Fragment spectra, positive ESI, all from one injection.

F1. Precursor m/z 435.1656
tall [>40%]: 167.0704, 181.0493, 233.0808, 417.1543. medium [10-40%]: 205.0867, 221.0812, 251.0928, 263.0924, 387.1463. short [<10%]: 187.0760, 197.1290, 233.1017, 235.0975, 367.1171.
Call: [M+H]+ of C22H26O9; a weak lead is Ciwujiatone, COc1cc(C(=O)C2COC(c3cc(OC)c(O)c(OC)c3)C2CO)cc(OC)c1O or something close to it. Class: Furanoid lignans. Estimated probability 0.52. It comes off at 256 s.
Peak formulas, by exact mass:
167.0704 C9H11O3+
181.0493 C9H9O4+
187.0760 C12H11O2+
205.0867 C12H13O3+
221.0812 C12H13O4+
233.0808 C13H13O4+
233.1017 C10H17O6+
235.0975 C13H15O4+
251.0928 C13H15O5+ (C9H12O4 lost)
263.0924 C14H15O5+ (C8H12O4 lost)
367.1171 C21H19O6+ (CH8O3 lost)
417.1543 C22H25O8+ (H2O lost)
Chance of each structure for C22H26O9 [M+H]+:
0.37 Ciwujiatone, COc1cc(C(=O)C2COC(c3cc(OC)c(O)c(OC)c3)C2CO)cc(OC)c1O
0.03 COc1cc(C2OCC3C2COC3(O)c2cc(OC)c(O)c(OC)c2)cc(OC)c1O (in silico)
0.60 other

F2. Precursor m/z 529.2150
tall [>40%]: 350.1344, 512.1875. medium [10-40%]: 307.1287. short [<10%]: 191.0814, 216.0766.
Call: C22H33N4O11+; most likely C22H29N3O11 as [M+NH4]+. No structure assigned. Estimated probability 0.89. It comes off at 264 s.
Peak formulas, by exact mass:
216.0766 C11H10N3O2+
307.1287 C15H19N2O5+
350.1344 C16H20N3O6+ (C6H13NO5 lost)
512.1875 C22H30N3O11+ (NH3 lost)

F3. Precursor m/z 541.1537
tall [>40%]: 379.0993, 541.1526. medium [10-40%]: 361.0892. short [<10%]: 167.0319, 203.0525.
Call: [M+Na]+ of C22H30O14; probably Sibiricose A5, COc1cc(C=CC(=O)OC2C(O)C(CO)OC2(CO)OC2OC(CO)C(O)C(O)C2O)ccc1O or a near isomer. Class: Cinnamic acids and derivatives. Estimated probability 0.88. It comes off at 216 s.
Peak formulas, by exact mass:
167.0319 C6H8NaO4+
203.0525 C6H12NaO6+
361.0892 C16H18NaO8+ (C6H12O6 lost)
379.0993 C16H20NaO9+ (C6H10O5 lost)
541.1526 C22H30NaO14+ precursor
Chance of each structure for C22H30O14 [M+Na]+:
0.08 Sibiricose A5, COc1cc(C=CC(=O)OC2C(O)C(CO)OC2(CO)OC2OC(CO)C(O)C(O)C2O)ccc1O
0.04 COc1cc(C=CC(=O)OCC2OC(CO)(OC3OC(CO)C(O)C(O)C3O)C(O)C2O)ccc1O
0.88 other

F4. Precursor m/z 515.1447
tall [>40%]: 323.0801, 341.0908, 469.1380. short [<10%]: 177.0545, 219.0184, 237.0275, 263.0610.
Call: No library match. Ranked ion formulas (unconfirmed): C28H23N2O8+ 0.46. Neutral losses: CH2O2 to 469.1380. It comes off at 255 s.

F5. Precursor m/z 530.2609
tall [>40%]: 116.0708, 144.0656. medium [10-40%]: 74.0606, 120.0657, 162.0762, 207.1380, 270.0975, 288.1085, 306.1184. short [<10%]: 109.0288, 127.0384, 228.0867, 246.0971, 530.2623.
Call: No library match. Ranked ion formulas (unconfirmed): C25H40NO11+ 0.78; C26H44NO6S2+ 0.10. If C25H40NO11+: main product ions: 306.1184 C12H20NO8+, 288.1085 C12H18NO7+, 270.0975 C12H16NO6+, 246.0971 C10H16NO6+, 228.0867 C10H14NO5+, 207.1380 C13H19O2+, 162.0762 C6H12NO4+, 127.0384 C6H7O3+, 109.0288 C6H5O2+. It comes off at 251 s.

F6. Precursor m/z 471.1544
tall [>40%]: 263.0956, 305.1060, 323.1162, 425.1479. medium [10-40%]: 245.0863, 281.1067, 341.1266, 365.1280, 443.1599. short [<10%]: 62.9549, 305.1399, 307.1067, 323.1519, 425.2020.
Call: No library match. Ranked ion formulas (unconfirmed): C18H31O12S+ 0.28; C19H27N4O8S+ 0.17. Neutral losses: CO to 443.1599, CH2O2 to 425.1479. It comes off at 242 s.

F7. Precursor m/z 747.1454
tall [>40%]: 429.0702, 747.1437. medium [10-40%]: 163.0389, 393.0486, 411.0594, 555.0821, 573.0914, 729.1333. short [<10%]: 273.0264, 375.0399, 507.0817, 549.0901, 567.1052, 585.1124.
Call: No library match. Ranked ion formulas (unconfirmed): C25H30F3N4O19+ 0.87; C22H39N2O22S2+ 0.10. If right, neutral C25H29F3N4O19, [M+H]+. If C25H30F3N4O19+: assigned ions: 729.1333 C25H28F3N4O18+, 163.0389 C9H7O3+. Neutral losses: H2O to 729.1333. It comes off at 222 s.

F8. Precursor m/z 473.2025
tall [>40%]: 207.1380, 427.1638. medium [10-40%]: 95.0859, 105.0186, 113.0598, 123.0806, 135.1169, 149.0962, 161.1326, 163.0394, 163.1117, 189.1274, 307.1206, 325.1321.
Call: C22H33O11+; most likely C22H32O11 as [M+H]+. No structure assigned. Estimated probability 0.75. It comes off at 258 s.
Peak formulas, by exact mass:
95.0859 C7H11+
105.0186 C3H5O4+
113.0598 C6H9O2+
123.0806 C8H11O+
135.1169 C10H15+
149.0962 C10H13O+
161.1326 C12H17+
163.0394 C9H7O3+
163.1117 C11H15O+
189.1274 C13H17O+
207.1380 C13H19O2+

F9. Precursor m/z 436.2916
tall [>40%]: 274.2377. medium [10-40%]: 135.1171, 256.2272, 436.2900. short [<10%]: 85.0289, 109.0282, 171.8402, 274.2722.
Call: Tentatively the lipid HexCer 15:0;O2 (C21H41NO8, [M+H]+). Estimated probability 0.59. It comes off at 246 s.
Peak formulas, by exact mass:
85.0289 C4H5O2+
135.1171 C10H15+
256.2272 C15H30NO2+ (C6H12O6 lost)
274.2377 C15H32NO3+ (C6H10O5 lost)
436.2900 C21H42NO8+ precursor

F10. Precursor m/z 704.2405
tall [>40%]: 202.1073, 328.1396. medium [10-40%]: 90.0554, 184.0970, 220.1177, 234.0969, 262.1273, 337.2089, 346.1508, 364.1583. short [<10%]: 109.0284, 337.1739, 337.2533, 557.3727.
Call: Ion formula probably C30H42NO18+. A better scan would help confirm this. Estimated probability 0.75. It comes off at 245 s.
Peak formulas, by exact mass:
109.0284 C6H5O2+
184.0970 C9H14NO3+
202.1073 C9H16NO4+
220.1177 C9H18NO5+
234.0969 C9H16NO6+
328.1396 C15H22NO7+
337.2533 C24H33O+
346.1508 C15H24NO8+

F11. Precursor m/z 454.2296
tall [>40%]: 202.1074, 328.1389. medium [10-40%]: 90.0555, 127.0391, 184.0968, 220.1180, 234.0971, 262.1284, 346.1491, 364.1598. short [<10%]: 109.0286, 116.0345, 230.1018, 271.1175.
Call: Composition C19H36NO11+; not identified further. A better scan would help confirm this. Estimated probability 0.91. It comes off at 218 s.
Peak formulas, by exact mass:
109.0286 C6H5O2+
127.0391 C6H7O3+
184.0968 C9H14NO3+
202.1074 C9H16NO4+
220.1180 C9H18NO5+
230.1018 C10H16NO5+
234.0971 C9H16NO6+
262.1284 C11H20NO6+ (C8H16O5 lost)
364.1598 C15H26NO9+ (C4H10O2 lost)

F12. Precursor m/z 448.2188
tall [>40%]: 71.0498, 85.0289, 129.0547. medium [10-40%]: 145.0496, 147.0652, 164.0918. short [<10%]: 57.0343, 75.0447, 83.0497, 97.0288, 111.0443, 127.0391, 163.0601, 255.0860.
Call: [M+NH4]+ of C20H30O10; a weak lead is CC1OC(OC2C(O)C(CO)OC(OCCc3ccccc3)C2O)C(O)C(O)C1O or something close to it. Class: Organooxygen compounds. Estimated probability 0.52. It comes off at 254 s.
Peak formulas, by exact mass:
57.0343 C3H5O+
71.0498 C4H7O+
75.0447 C3H7O2+
83.0497 C5H7O+
85.0289 C4H5O2+
111.0443 C6H7O2+
127.0391 C6H7O3+
129.0547 C6H9O3+
145.0496 C6H9O4+
147.0652 C6H11O4+
164.0918 C6H14NO4+
Chance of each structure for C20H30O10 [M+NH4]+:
0.30 2-Phenylethyl D-rutinoside, CC1OC(OCC2OC(OCCc3ccccc3)C(O)C(O)C2O)C(O)C(O)C1O
0.05 CC1OC(OC2C(O)C(CO)OC(OCCc3ccccc3)C2O)C(O)C(O)C1O
0.04 CC1OC(OC2C(OCCc3ccccc3)OC(CO)C(O)C2O)C(O)C(O)C1O
0.61 other

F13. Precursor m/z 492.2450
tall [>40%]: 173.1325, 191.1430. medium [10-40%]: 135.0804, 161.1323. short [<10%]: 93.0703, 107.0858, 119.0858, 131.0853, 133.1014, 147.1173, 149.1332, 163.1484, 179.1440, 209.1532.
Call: C22H38NO11+; most likely C22H34O11 as [M+NH4]+. No structure assigned. A better scan would help confirm this. Estimated probability 0.89. It comes off at 250 s.
Peak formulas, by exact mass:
93.0703 C7H9+
107.0858 C8H11+
131.0853 C10H11+
133.1014 C10H13+
135.0804 C9H11O+
147.1173 C11H15+
161.1323 C12H17+
163.1484 C12H19+
173.1325 C13H17+
179.1440 C12H19O+
191.1430 C13H19O+
209.1532 C13H21O2+

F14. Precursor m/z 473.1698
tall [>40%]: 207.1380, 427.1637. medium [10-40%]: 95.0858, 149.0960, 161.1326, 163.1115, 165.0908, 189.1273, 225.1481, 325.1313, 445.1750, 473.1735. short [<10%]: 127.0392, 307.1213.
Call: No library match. Ranked ion formulas (unconfirmed): C27H25N2O6+ 0.17; C18H33O12S+ 0.16. Neutral losses: CO to 445.1750, CH2O2 to 427.1637. By mass alone: 161.1326 C12H17+, 127.0392 C6H7O3+, 95.0858 C7H11+. It comes off at 259 s.

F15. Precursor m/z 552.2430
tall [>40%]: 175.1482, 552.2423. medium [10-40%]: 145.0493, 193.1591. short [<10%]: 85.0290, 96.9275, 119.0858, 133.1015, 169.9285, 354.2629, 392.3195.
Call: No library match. Ranked ion formulas (unconfirmed): C27H38NO11+ 0.15. By mass alone: 133.1015 C10H13+, 119.0858 C9H11+, 85.0290 C4H5O2+. It comes off at 252 s.

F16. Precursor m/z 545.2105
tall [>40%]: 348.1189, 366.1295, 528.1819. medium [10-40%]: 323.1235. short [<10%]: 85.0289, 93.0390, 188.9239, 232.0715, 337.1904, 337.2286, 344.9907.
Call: Ion formula probably C27H33N2O10+. A better scan would help confirm this. Estimated probability 0.63. It comes off at 220 s.
Peak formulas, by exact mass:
323.1235 C15H19N2O6+
337.1904 C21H25N2O2+
366.1295 C18H22O8+•

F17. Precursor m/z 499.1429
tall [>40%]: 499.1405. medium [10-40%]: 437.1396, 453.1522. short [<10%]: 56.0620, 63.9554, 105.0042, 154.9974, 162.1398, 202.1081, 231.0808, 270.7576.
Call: Ion formula probably C20H28NaO13+. A better scan would help confirm this. It comes off at 217 s.

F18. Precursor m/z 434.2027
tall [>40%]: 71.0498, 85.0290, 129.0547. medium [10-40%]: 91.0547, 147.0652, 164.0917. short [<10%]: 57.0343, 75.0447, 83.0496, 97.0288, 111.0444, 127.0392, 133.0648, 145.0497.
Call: [M+NH4]+ of C19H28O10; a weak lead is CC1OC(OC2C(OCc3ccccc3)OC(CO)C(O)C2O)C(O)C(O)C1O or something close to it. Class: Organooxygen compounds. Estimated probability 0.52. It comes off at 234 s.
Peak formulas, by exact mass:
57.0343 C3H5O+
71.0498 C4H7O+
75.0447 C3H7O2+
83.0496 C5H7O+
85.0290 C4H5O2+
91.0547 C7H7+
97.0288 C5H5O2+
111.0444 C6H7O2+
127.0392 C6H7O3+
129.0547 C6H9O3+
133.0648 C9H9O+
145.0497 C6H9O4+
147.0652 C6H11O4+
164.0917 C6H14NO4+
Chance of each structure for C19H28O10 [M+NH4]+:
0.15 hydrangeifolin I, CC1OC(OCC2OC(OCc3ccccc3)C(O)C(O)C2O)C(O)C(O)C1O
0.12 CC1OC(OC2C(OCc3ccccc3)OC(CO)C(O)C2O)C(O)C(O)C1O
0.73 other

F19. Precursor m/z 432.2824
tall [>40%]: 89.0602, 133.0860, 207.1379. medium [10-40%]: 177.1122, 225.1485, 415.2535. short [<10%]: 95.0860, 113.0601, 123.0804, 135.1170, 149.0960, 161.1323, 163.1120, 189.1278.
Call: [M+NH4]+ of C18H38O10, probably Nonaethylene glycol, OCCOCCOCCOCCOCCOCCOCCOCCOCCO. Class: Organooxygen compounds. A better scan would help confirm this. Estimated probability 0.81. It comes off at 234 s.
Peak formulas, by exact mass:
89.0602 C4H9O2+ from *CCOCCO
95.0860 C7H11+
113.0601 C6H9O2+
123.0804 C8H11O+
133.0860 C6H13O3+ from *CCOCCOCCO
135.1170 C10H15+
149.0960 C10H13O+
161.1323 C12H17+
163.1120 C11H15O+
177.1122 C8H17O4+ from *CCOCCOCCOCCO
189.1278 C13H17O+
207.1379 C13H19O2+
225.1485 C13H21O3+
415.2535 C18H39O10+ (NH3 lost)
Chance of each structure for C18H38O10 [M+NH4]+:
0.81 Nonaethylene glycol, OCCOCCOCCOCCOCCOCCOCCOCCOCCO
0.19 other

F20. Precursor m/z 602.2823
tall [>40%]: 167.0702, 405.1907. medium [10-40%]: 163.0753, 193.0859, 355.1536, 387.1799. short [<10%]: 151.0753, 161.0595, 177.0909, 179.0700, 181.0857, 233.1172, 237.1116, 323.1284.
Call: [M+NH4]+ of C28H40O13; a weak lead is COc1cc(CC(CO)C(COC2OC(CO)C(O)C(O)C2O)Cc2cc(OC)c(O)c(OC)c2)cc(OC)c1O or something close to it. Class: Lignan glycosides. Estimated probability 0.51. It comes off at 249 s.
Peak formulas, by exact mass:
151.0753 C9H11O2+
161.0595 C10H9O2+
163.0753 C10H11O2+
167.0702 C9H11O3+
177.0909 C11H13O2+
179.0700 C10H11O3+
181.0857 C10H13O3+
193.0859 C11H13O3+
233.1172 C14H17O3+
237.1116 C13H17O4+
323.1284 C20H19O4+
405.1907 C22H29O7+ (C6H15NO6 lost)
Chance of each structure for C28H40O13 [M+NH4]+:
0.23 COc1cc(CC(CO)C(COC2OC(CO)C(O)C(O)C2O)Cc2cc(OC)c(O)c(OC)c2)cc(OC)c1O
0.04 COCC(Cc1cc(OC)c(O)c(OC)c1)C(COC1OC(CO)C(O)C(O)C1O)Cc1cc(O)c(O)c(OC)c1
0.03 COc1cc(CC(CO)C(CO)Cc2cc(OC)c(OC3OC(CO)C(O)C(O)C3O)c(OC)c2)cc(OC)c1O
0.70 other

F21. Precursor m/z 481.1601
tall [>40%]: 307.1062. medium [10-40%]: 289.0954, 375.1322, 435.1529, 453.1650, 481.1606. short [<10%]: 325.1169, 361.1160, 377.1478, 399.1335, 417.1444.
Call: Likely metal adduct ion. Estimated probability 0.63. It comes off at 243 s.

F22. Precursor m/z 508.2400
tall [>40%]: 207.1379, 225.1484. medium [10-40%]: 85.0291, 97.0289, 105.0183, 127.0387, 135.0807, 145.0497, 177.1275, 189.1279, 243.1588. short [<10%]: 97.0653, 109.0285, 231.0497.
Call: C22H38NO12+; most likely C22H34O12 as [M+NH4]+. No structure assigned. Estimated probability 0.79. It comes off at 225 s.
Peak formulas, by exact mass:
85.0291 C4H5O2+
97.0289 C5H5O2+
97.0653 C6H9O+
105.0183 C3H5O4+
109.0285 C6H5O2+
127.0387 C6H7O3+
135.0807 C9H11O+
145.0497 C6H9O4+
177.1275 C12H17O+
189.1279 C13H17O+
207.1379 C13H19O2+
225.1484 C13H21O3+
231.0497 C9H11O7+
243.1588 C13H23O4+

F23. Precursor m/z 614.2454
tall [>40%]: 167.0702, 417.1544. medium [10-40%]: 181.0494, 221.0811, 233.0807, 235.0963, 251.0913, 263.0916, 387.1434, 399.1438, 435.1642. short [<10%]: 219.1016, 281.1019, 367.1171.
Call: [M+NH4]+ of C28H36O14; a weak lead is COc1cc(C(=O)C2COC(c3cc(OC)c(OC4OC(CO)C(O)C(O)C4O)c(OC)c3)C2CO)cc(OC)c1O or something close to it. Class: Lignan glycosides. Estimated probability 0.51. It comes off at 255 s.
Peak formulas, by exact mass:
167.0702 C9H11O3+
181.0494 C9H9O4+
219.1016 C13H15O3+
221.0811 C12H13O4+
233.0807 C13H13O4+
235.0963 C13H15O4+
251.0913 C13H15O5+
263.0916 C14H15O5+
281.1019 C14H17O6+
387.1434 C21H23O7+
417.1544 C22H25O8+ (C6H15NO6 lost)
435.1642 C22H27O9+ (C6H13NO5 lost)

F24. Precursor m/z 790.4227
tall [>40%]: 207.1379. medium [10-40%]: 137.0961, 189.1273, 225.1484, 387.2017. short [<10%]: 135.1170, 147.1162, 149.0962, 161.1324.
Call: Ion formula probably C38H64NO16+. Estimated probability 0.60. It comes off at 236 s.
Peak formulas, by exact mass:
135.1170 C10H15+
137.0961 C9H13O+
149.0962 C10H13O+
161.1324 C12H17+
189.1273 C13H17O+
207.1379 C13H19O2+
225.1484 C13H21O3+
387.2017 C19H31O8+

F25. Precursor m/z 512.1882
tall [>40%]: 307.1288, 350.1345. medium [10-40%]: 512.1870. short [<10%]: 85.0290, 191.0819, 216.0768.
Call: Ion formula probably C22H30N3O11+. Another ion of the same compound would help confirm this. Estimated probability 0.87. It comes off at 264 s.
Peak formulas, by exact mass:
85.0290 C4H5O2+
191.0819 C10H11N2O2+
216.0768 C11H10N3O2+
307.1288 C15H19N2O5+
350.1345 C16H20N3O6+ (C6H10O5 lost)
512.1870 C22H30N3O11+ precursor

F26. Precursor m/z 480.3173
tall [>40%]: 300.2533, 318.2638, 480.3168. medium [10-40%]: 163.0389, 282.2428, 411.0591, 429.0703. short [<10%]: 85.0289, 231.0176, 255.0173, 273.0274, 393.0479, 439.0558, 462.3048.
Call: C23H46NO9+; most likely C23H45NO9 as [M+H]+. No structure assigned. Class: Fatty Acyls. Estimated probability 0.84. It comes off at 224 s.
Peak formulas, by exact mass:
85.0289 C4H5O2+
163.0389 C9H7O3+
282.2428 C17H32NO2+ (C6H14O7 lost)
300.2533 C17H34NO3+ (C6H12O6 lost)
318.2638 C17H36NO4+ (C6H10O5 lost)
480.3168 C23H46NO9+ precursor

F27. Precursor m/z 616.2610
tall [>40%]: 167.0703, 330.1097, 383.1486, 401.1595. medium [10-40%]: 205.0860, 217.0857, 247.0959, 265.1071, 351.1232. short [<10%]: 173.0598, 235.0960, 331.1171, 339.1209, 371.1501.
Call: C28H42NO14+; most likely C28H38O14 as [M+NH4]+. No structure assigned. Class: Lignan glycosides. Estimated probability 0.95. It comes off at 223 s.
Peak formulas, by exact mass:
167.0703 C9H11O3+
173.0598 C11H9O2+
205.0860 C12H13O3+
217.0857 C13H13O3+
235.0960 C13H15O4+
247.0959 C14H15O4+
265.1071 C14H17O5+
330.1097 C18H18O6+•
331.1171 C18H19O6+

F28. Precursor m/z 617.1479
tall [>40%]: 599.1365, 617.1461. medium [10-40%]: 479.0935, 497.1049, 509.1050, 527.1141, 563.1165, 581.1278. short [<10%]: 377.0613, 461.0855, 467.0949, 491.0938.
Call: [M+Na]+ of C27H30O15, probably Vicenin 2, O=c1cc(-c2ccc(O)cc2)oc2c(C3OC(CO)C(O)C(O)C3O)c(O)c(C3OC(CO)C(O)C(O)C3O)c(O)c12. Class: Flavonoids. Estimated probability 0.83. It comes off at 227 s.
Peak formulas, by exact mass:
461.0855 C25H17O9+ (C2H13NaO6 lost)
479.0935 C23H20NaO10+ (C4H10O5 lost)
497.1049 C23H22NaO11+ (C4H8O4 lost)
509.1050 C24H22NaO11+ (C3H8O4 lost)
527.1141 C24H24NaO12+ (C3H6O3 lost)
599.1365 C27H28NaO14+ (H2O lost)
617.1461 C27H30NaO15+ precursor
Chance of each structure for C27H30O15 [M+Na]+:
0.83 Vicenin 2, O=c1cc(-c2ccc(O)cc2)oc2c(C3OC(CO)C(O)C(O)C3O)c(O)c(C3OC(CO)C(O)C(O)C3O)c(O)c12
0.04 O=c1c(-c2ccc(O)cc2)coc2c(C3OC(CO)C(O)C(O)C3O)c(O)c(C3OC(CO)C(O)C(O)C3O)c(O)c12
0.13 other

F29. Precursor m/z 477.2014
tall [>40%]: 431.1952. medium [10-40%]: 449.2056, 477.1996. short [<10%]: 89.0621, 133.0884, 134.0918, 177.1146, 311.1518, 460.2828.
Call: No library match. No formula scored well. Neutral losses: CO to 449.2056, CH2O2 to 431.1952. It comes off at 241 s.

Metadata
Organism: Trachycarpus fortunei
Mass spectrometer: Orbitrap Fusion
Setting: botanical garden, adult live plants
Material: leaf
Title: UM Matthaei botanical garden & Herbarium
